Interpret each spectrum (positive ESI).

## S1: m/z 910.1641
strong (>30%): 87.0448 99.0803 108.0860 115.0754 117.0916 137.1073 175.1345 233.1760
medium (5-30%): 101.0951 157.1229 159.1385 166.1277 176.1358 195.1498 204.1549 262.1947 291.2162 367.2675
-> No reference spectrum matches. No confident formula. Fragments with one fitting formula: 159.1385 C9H19O2+, 157.1229 C9H17O2+, 137.1073 C8H13N2+, 117.0916 C6H13O2+, 115.0754 C6H11O2+, 99.0803 C6H11O+, 87.0448 C4H7O2+. RT 574 s.

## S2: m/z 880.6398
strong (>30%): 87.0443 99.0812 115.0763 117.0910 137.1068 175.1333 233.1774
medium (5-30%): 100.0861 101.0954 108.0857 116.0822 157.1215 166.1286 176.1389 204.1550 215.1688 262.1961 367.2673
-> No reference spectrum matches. No confident formula. Fragments with one fitting formula: 117.0910 C6H13O2+, 87.0443 C4H7O2+. RT 563 s.

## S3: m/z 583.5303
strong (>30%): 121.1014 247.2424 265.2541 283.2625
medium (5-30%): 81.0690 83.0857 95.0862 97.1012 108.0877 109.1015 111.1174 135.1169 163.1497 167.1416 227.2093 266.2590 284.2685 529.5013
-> Likely formula C36H70O5 ([M+H]+, ion C36H71O5+). Class: Fatty Acyls. RT 567 s.
Peak formulas, by exact mass: 83.0857: C6H11+ | 95.0862: C7H11+ | 97.1012: C7H13+ | 109.1015: C8H13+ | 111.1174: C8H15+ | 121.1014: C9H13+ | 135.1169: C10H15+ | 247.2424: C18H31+ | 283.2625: C18H35O2+
Chance of each structure for C36H70O5 [M+H]+: 0.13 12-(12-hydroxyoctadecanoyloxy)octadecanoic acid, CCCCCCC(O)CCCCCCCCCCC(=O)OC(CCCCCC)CCCCCCCCCCC(=O)O | 0.06 12-(7-hydroxyoctadecanoyloxy)octadecanoic acid, CCCCCCCCCCCC(O)CCCCCC(=O)OC(CCCCCC)CCCCCCCCCCC(=O)O | 0.81 not listed

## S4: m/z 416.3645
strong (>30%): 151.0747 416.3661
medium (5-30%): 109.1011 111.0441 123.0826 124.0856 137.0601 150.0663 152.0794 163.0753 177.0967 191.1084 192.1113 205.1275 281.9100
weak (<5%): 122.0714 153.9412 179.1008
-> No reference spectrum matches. No confident formula. Fragments with one fitting formula: 137.0601 C8H9O2+, 111.0441 C6H7O2+, 109.1011 C8H13+. RT 560 s.

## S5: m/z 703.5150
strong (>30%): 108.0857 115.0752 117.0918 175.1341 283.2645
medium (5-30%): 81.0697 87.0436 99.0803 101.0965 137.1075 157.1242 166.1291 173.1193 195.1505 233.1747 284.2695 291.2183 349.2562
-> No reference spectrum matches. No confident formula. Fragments with one fitting formula: 137.1075 C8H13N2+, 115.0752 C6H11O2+, 101.0965 C6H13O+, 99.0803 C6H11O+, 87.0436 C4H7O2+, 81.0697 C6H9+. RT 574 s.

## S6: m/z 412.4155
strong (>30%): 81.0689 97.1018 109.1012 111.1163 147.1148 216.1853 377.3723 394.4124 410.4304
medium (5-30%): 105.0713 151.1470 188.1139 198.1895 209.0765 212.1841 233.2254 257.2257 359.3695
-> Tentative composition C26H54NO2+. RT 569 s.

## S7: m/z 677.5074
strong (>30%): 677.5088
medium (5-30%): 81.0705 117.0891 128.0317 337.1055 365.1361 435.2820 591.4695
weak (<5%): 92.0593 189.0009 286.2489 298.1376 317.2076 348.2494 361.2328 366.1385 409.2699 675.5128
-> Ion formula C37H70N2NaO7+; adduct and structure open. Another ion of the same compound would help confirm this. RT 558 s.

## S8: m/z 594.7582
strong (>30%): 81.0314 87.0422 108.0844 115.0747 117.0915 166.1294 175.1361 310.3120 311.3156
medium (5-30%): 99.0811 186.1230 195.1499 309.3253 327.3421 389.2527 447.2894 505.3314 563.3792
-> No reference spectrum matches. No confident formula. Fragments with one fitting formula: 117.0915 C6H13O2+, 99.0811 C6H11O+. RT 562 s.

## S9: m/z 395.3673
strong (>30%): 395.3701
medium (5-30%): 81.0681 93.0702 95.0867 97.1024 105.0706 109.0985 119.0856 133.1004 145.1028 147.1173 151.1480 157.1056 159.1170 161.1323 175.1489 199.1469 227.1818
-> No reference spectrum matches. No confident formula. Fragments with one fitting formula: 161.1323 C12H17+, 159.1170 C12H15+, 151.1480 C11H19+, 147.1173 C11H15+, 119.0856 C9H11+, 105.0706 C8H9+, 93.0702 C7H9+. RT 552 s.

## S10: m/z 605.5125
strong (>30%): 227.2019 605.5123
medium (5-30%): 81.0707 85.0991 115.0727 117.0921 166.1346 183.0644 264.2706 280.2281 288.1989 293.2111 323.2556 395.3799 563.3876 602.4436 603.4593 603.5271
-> Ion formula C36H70NaO5+; adduct and structure open. Another ion of the same compound would help confirm this. RT 571 s.

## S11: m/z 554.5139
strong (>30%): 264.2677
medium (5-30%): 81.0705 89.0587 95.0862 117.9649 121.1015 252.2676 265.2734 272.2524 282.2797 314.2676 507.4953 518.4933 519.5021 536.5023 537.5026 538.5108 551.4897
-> Ion formula C34H68NO4+; adduct and structure open. RT 569 s.

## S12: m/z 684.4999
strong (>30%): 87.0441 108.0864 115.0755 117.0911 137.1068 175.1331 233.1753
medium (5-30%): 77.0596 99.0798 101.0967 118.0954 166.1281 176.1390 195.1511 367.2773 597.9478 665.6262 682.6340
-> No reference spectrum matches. No confident formula. Fragments with one fitting formula: 117.0911 C6H13O2+, 115.0755 C6H11O2+, 101.0967 C6H13O+, 87.0441 C4H7O2+, 77.0596 C3H9O2+. RT 560 s.

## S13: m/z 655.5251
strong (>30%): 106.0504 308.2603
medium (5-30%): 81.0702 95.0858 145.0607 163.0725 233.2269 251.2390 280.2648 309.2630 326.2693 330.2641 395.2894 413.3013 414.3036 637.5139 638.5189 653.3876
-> Likely formula C37H70N2O7 ([M+H]+, ion C37H71N2O7+). Class: Carboxylic acids and derivatives. RT 555 s.
Peak formulas, by exact mass: 81.0702: C6H9+ | 95.0858: C7H11+ | 106.0504: C3H8NO3+ | 145.0607: C5H9N2O3+ | 233.2269: C17H29+ | 280.2648: C18H34NO+ | 326.2693: C19H36NO3+ | 330.2641: C18H36NO4+ | 395.2894: C22H39N2O4+ | 413.3013: C22H41N2O5+ | 637.5139: C37H69N2O6+ loss of H2O
Chance of each structure for C37H70N2O7 [M+H]+: 0.45 CC(C)CCCCCCCCCCCC(=O)OC(CCCCCCCCCCCC(C)C)CC(=O)NCC(=O)NC(CO)C(=O)O | 0.07 NAGlySer 15:0/17:0, CCCCCCCCCCCCCCC(=O)OC(CCCCCCCC)CCCCCCCC(=O)NCC(=O)NC(CO)C(=O)O | 0.48 not listed

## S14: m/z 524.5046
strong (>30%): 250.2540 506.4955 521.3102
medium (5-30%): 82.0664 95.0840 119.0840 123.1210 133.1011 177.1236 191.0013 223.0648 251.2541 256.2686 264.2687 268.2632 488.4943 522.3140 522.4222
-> Likely formula C33H65NO3 ([M+H]+, ion C33H66NO3+). Class: Sphingolipids. RT 573 s.
Peak formulas, by exact mass: 133.1011: C10H13+ | 250.2540: C17H32N+ | 264.2687: C18H34N+ | 268.2632: C17H34NO+ | 506.4955: C33H64NO2+ loss of H2O

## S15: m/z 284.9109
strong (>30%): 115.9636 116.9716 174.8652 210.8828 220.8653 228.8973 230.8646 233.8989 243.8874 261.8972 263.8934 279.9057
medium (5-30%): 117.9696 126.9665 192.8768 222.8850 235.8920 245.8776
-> Reads as inorganic or metal-containing ion. RT 576 s.

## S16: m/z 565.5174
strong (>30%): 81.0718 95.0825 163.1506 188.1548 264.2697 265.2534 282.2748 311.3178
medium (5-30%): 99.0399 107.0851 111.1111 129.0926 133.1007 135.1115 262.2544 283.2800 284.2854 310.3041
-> Tentative composition C36H69O4+. A better scan would help confirm this. RT 572 s.

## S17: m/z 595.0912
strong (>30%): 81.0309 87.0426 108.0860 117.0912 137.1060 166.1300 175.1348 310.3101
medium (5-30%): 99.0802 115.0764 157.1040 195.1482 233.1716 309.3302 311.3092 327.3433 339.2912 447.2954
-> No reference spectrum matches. No confident formula. Fragments with one fitting formula: 117.0912 C6H13O2+. RT 564 s.

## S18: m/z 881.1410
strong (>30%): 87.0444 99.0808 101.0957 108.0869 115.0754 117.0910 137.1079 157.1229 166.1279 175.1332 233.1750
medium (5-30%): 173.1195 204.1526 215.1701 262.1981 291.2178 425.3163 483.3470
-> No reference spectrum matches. No confident formula. Fragments with one fitting formula: 157.1229 C9H17O2+, 137.1079 C8H13N2+, 117.0910 C6H13O2+, 115.0754 C6H11O2+, 99.0808 C6H11O+, 87.0444 C4H7O2+. RT 562 s.

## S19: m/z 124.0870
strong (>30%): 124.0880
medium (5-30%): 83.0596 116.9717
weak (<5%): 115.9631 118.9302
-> Ion formula C6H10N3+; adduct and structure open. A better scan would help confirm this. RT 554 s.

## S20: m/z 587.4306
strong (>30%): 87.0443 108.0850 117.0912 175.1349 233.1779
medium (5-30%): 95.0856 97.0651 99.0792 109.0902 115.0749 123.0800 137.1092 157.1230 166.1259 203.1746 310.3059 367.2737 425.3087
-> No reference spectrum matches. No confident formula. Fragments with one fitting formula: 157.1230 C9H17O2+, 117.0912 C6H13O2+, 97.0651 C6H9O+, 95.0856 C7H11+, 87.0443 C4H7O2+. RT 563 s.

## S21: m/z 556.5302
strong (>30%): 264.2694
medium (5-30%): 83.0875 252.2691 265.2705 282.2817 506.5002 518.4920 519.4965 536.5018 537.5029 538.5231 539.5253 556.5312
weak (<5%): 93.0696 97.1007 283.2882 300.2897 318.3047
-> A weak lead: Cer 34:0;O3, C34H69NO4, [M+H]+. RT 566 s.
Peak formulas, by exact mass: 93.0696: C7H9+ | 97.1007: C7H13+ | 252.2691: C17H34N+ | 264.2694: C18H34N+ | 300.2897: C18H38NO2+ | 556.5312: C34H70NO4+ precursor

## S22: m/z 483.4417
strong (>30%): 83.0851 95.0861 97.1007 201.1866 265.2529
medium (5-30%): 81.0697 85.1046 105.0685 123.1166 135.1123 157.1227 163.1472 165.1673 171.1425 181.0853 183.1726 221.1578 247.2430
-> Tentative composition C30H59O4+. RT 574 s.

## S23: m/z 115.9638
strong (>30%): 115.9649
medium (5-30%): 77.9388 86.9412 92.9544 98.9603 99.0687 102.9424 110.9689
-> Reads as inorganic or metal-containing ion. RT 551 s.

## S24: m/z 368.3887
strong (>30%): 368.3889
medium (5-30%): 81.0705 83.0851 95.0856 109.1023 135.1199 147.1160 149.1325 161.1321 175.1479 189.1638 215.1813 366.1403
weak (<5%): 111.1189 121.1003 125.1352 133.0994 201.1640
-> Tentative composition C24H50NO+. The call may need more than this one scan. RT 567 s.

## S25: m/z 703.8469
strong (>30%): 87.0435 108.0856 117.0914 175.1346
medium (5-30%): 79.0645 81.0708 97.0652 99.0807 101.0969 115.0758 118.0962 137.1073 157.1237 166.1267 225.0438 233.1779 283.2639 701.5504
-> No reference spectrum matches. No confident formula. Fragments with one fitting formula: 137.1073 C8H13N2+, 117.0914 C6H13O2+, 115.0758 C6H11O2+, 99.0807 C6H11O+, 97.0652 C6H9O+, 87.0435 C4H7O2+. RT 575 s.

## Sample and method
Organism: Homo sapiens
MS platform: maXis
Preparation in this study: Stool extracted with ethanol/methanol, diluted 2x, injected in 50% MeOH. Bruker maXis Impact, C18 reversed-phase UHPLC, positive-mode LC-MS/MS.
Treatment: antibiotic use within <6 months
Material: stool
Extract: 90% EtOH
Clinical group: vaginal birth
Title: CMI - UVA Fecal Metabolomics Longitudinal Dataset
